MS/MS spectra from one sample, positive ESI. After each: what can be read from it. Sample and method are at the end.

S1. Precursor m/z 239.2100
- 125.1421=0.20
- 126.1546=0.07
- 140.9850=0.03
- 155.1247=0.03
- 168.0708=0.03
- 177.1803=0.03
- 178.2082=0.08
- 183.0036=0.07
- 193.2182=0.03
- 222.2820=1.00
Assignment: Composition C14H27N2O+; not identified further. A better scan would help confirm this. Some main peaks are unassigned, so the spectrum may be mixed. Retention 2229 s.

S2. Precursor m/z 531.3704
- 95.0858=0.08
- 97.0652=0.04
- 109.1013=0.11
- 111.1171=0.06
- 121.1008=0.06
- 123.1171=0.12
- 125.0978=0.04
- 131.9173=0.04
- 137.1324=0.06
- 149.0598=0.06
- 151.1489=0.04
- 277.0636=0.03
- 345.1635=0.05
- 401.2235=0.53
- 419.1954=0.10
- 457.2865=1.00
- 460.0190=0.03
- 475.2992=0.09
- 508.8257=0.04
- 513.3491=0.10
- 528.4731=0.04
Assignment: By mass alone: 137.1324 C10H17+, 123.1171 C9H15+, 121.1008 C9H13+, 111.1171 C8H15+, 109.1013 C8H13+, 95.0858 C7H11+. Retention 2234 s.

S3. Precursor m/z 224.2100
- 93.0700=0.12 = C7H9+
- 98.0967=0.15 = C6H12N+
- 100.1123=0.13 = C6H14N+
- 110.0962=0.11 = C7H12N+
- 112.1121=0.10 = C7H14N+
- 121.0646=0.14
- 122.0959=0.05 = C8H12N+
- 124.1123=0.13 = C8H14N+
- 125.1074=0.42 = C7H13N2+
- 127.1232=0.09 = C7H15N2+
- 138.1279=0.16 = C9H16N+
- 139.1253=0.06
- 141.1389=0.08 = C8H17N2+
- 152.1433=0.14 = C10H18N+
- 153.1388=0.14 = C9H17N2+
- 155.1545=0.05 = C9H19N2+
- 164.1071=0.22
- 164.1434=0.59 = C11H18N+
- 165.0547=0.39
- 165.1387=0.13 = C10H17N2+
- 166.9582=0.05
- 167.1172=0.06
- 167.1542=1.00 = C10H19N2+
- 181.1697=0.22 = C11H21N2+
- 182.1179=0.08
- 182.1539=0.30
- 206.1168=0.19
- 207.1855=0.16 = C13H23N2+
Assignment: Tentative composition C13H26N3+. A better scan would help confirm this. Estimated probability 0.67. Retention 2235 s.

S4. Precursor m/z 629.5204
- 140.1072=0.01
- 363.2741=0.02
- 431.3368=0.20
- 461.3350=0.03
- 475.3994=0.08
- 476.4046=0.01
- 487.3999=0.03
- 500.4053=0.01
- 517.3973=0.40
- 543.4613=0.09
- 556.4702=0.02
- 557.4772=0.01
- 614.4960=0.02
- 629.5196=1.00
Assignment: Likely inorganic or metal-containing ion. A better scan would help confirm this. Estimated probability 0.78. Retention 2239 s.

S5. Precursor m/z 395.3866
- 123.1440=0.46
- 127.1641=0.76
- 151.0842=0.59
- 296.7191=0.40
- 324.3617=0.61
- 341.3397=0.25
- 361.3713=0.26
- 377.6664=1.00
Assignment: Composition C26H51O2+; not identified further. A better scan would help confirm this. Some main peaks are unassigned, so the spectrum may be mixed. Retention 2241 s.

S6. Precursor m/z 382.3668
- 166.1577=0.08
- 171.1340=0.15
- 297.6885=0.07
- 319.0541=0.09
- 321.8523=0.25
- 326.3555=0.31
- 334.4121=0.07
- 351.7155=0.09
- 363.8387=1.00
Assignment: Tentative composition C24H48NO2+. Some main peaks are unassigned, so the spectrum may be mixed. Retention 2244 s.

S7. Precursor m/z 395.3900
- 95.0857=0.60 = C7H11+
- 97.1013=0.65 = C7H13+
- 99.0807=0.07 = C6H11O+
- 107.0860=0.13 = C8H11+
- 109.1014=1.00 = C8H13+
- 111.0811=0.08 = C7H11O+
- 111.1170=0.54 = C8H15+
- 113.0960=0.07 = C7H13O+
- 121.1011=0.16 = C9H13+
- 123.1170=0.94 = C9H15+
- 125.1327=0.17 = C9H17+
- 127.1117=0.14 = C8H15O+
- 135.1172=0.22 = C10H15+
- 137.1326=0.40 = C10H17+
- 149.1324=0.33 = C11H17+
- 151.1485=0.47 = C11H19+
- 163.1476=0.15 = C12H19+
- 165.1638=0.28 = C12H21+
- 177.1637=0.11 = C13H21+
- 179.1787=0.07 = C13H23+
- 191.1796=0.24 = C14H23+
- 252.2689=0.07
- 253.2528=0.07 = C17H33O+
- 309.3292=0.09
- 335.3311=0.08 = C23H43O+
- 337.3565=0.20
- 339.2079=0.12
- 339.2691=0.21
Assignment: Likely formula C26H50O2 ([M+H]+, ion C26H51O2+). Estimated probability 0.79. Retention 2245 s.

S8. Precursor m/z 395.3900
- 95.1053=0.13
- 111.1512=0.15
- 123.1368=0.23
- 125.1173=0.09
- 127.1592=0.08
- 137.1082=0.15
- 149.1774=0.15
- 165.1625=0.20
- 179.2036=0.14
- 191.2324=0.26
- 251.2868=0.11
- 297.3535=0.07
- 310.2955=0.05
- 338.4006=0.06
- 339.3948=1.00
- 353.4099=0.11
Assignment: Composition C26H51O2+; not identified further. A better scan would help confirm this. Some main peaks are unassigned, so the spectrum may be mixed. Retention 2246 s.

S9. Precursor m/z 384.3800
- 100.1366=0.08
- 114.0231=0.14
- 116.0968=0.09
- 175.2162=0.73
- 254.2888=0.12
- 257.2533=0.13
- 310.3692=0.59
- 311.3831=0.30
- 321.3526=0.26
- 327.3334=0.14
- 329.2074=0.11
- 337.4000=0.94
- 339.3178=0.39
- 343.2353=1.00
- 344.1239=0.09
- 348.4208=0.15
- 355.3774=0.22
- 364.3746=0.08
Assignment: Tentative composition C24H50NO2+. A better scan would help confirm this. Some main peaks are unassigned, so the spectrum may be mixed. Retention 2251 s.

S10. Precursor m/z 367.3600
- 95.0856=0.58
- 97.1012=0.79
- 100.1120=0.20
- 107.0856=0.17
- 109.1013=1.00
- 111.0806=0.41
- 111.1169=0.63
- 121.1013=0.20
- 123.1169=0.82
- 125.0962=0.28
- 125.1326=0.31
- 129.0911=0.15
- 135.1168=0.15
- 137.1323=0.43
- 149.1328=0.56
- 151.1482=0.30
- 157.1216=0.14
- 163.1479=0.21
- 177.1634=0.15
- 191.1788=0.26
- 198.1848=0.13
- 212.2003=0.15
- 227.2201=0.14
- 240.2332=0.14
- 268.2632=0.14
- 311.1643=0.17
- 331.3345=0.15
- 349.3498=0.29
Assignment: Mass differences fit H2O to 349.3498. By mass alone: 163.1479 C12H19+, 151.1482 C11H19+, 149.1328 C11H17+, 137.1323 C10H17+, 135.1168 C10H15+, 125.1326 C9H17+, 123.1169 C9H15+, 121.1013 C9H13+, 111.1169 C8H15+, 109.1013 C8H13+, 107.0856 C8H11+, 100.1120 C6H14N+, 97.1012 C7H13+, 95.0856 C7H11+. Retention 2251 s.

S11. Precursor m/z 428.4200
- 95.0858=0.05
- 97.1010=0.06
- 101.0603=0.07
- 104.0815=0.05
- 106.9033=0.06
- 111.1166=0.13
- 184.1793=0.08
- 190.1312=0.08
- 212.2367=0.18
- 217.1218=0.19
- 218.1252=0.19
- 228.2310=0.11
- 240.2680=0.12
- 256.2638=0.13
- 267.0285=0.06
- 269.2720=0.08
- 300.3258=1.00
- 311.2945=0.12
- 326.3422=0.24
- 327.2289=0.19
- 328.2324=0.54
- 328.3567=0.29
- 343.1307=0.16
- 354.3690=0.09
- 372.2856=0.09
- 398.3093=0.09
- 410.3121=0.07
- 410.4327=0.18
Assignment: By mass alone: 111.1166 C8H15+, 104.0815 C3H10N3O+, 97.1010 C7H13+, 95.0858 C7H11+. Retention 2251 s.

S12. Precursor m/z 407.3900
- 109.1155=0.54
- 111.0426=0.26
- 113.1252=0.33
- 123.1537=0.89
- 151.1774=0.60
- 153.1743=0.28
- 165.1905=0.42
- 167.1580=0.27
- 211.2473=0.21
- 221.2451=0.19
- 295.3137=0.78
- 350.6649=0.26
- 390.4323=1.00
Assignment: Composition C27H51O2+; not identified further. A better scan would help confirm this. Some main peaks are unassigned, so the spectrum may be mixed. Retention 2253 s.

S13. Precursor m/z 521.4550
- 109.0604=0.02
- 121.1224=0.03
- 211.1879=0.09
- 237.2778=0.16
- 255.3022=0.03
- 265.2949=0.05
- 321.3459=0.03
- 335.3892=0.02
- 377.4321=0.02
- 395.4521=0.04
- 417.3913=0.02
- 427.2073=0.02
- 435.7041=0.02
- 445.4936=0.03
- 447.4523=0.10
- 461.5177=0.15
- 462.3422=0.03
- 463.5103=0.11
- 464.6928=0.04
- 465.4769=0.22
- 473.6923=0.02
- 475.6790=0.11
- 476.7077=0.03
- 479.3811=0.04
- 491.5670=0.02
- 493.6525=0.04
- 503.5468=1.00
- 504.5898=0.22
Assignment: Composition C33H61O4+; not identified further. A better scan would help confirm this. Some main peaks are unassigned, so the spectrum may be mixed. Retention 2257 s.

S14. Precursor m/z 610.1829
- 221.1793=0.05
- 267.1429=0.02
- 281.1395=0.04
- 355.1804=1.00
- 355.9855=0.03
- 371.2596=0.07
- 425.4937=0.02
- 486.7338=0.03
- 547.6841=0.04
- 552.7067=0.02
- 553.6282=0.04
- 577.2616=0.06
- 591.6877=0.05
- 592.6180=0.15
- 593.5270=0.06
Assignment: Likely siloxane background ion. A better scan would help confirm this. Estimated probability 0.93. Retention 2258 s.

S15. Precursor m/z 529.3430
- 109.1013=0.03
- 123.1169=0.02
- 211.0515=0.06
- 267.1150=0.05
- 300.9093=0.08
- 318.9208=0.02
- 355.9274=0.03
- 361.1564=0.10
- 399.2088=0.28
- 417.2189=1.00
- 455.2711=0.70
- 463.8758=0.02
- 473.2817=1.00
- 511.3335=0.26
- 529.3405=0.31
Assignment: Tentative formulas, best first: C34H45N2O3+ (score 0.44, explains 83%); C31H49N2O3S+ (score 0.09, explains 83%). Mass differences fit H2O to 511.3335, C4H8 to 473.2817. Retention 2260 s.

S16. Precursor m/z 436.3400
- 95.0856=0.58 = C7H11+
- 97.1009=0.32 = C7H13+
- 98.9843=0.27
- 100.1120=0.29 = C6H14N+
- 111.1166=0.21 = C8H15+
- 113.0596=0.35 = C6H9O2+
- 121.1012=0.34 = C9H13+
- 123.0797=0.32 = C8H11O+
- 123.1169=1.00 = C9H15+
- 124.1203=0.19
- 125.0960=0.27 = C8H13O+
- 137.1326=0.29 = C10H17+
- 138.0916=0.22 = C8H12NO+
- 151.1475=0.23 = C11H19+
- 154.1223=0.24 = C9H16NO+
- 163.1110=0.23 = C11H15O+
- 265.2519=0.28 = C18H33O+
- 284.3326=0.20 = C19H42N+
- 296.2951=0.37 = C19H38NO+
- 378.3653=0.24
- 380.2806=0.68 = C22H38NO4+
- 388.3775=0.28
- 392.3541=0.29 = C25H46NO2+
- 394.3911=0.25
- 398.3114=0.32
- 408.4208=0.32
- 417.4171=0.32
- 418.3669=0.65
Assignment: Tentative composition C26H46NO4+. A better scan would help confirm this. Estimated probability 0.73. Retention 2265 s.

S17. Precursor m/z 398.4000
- 97.1012=0.03 = C7H13+
- 99.0807=0.04 = C6H11O+
- 103.0754=0.01 = C5H11O2+
- 109.1012=0.02 = C8H13+
- 111.0444=0.02
- 111.1166=0.02 = C8H15+
- 125.1334=0.01 = C9H17+
- 144.1376=0.01 = C8H18NO+
- 183.1736=0.02 = C12H23O+
- 268.3020=0.02 = C18H38N+
- 270.3144=0.05 = C18H40N+
- 271.2069=0.02
- 286.2096=0.01
- 310.3131=0.02
- 312.2911=0.02 = C19H38NO2+
- 338.3415=0.08 = C22H44NO+
- 340.3242=0.02
- 342.2755=0.02
- 350.3772=0.03 = C24H48N+
- 352.3580=0.03 = C23H46NO+
- 355.3421=0.03
- 356.3452=0.03
- 366.3382=0.01
- 368.3887=0.31 = C24H50NO+
- 369.3945=0.03
- 370.3951=0.02
- 380.3860=0.13
- 398.3990=1.00 = C25H52NO2+ (precursor)
Assignment: Tentative composition C25H52NO2+. Estimated probability 0.76. Retention 2266 s.

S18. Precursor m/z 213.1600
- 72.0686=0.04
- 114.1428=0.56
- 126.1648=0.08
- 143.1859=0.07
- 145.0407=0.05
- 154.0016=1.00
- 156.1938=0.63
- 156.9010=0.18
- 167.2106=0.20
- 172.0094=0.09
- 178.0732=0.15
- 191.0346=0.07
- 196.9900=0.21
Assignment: Composition C11H21N2O2+; not identified further. A better scan would help confirm this. Some main peaks are unassigned, so the spectrum may be mixed. Retention 2272 s.

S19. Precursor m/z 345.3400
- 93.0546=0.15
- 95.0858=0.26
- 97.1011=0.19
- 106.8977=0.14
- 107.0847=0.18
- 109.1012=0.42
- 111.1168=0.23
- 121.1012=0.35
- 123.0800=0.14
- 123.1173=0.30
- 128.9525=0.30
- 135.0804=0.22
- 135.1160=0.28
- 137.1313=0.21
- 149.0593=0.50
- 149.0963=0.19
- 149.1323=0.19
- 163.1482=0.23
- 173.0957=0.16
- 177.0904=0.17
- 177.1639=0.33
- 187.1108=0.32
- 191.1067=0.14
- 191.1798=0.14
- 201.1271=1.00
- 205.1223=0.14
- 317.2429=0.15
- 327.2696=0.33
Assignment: By mass alone: 123.1173 C9H15+, 121.1012 C9H13+, 111.1168 C8H15+, 109.1012 C8H13+, 97.1011 C7H13+, 95.0858 C7H11+, 93.0546 C3H9O3+. Retention 2272 s.

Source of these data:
Species: Homo sapiens
Acquired on: LTQ Orbitrap Velos
Method: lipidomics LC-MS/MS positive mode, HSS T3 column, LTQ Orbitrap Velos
Material: primary human airway epithelial cells
Time: 48 h
Treatment: icMERS-CoV infection
Dataset: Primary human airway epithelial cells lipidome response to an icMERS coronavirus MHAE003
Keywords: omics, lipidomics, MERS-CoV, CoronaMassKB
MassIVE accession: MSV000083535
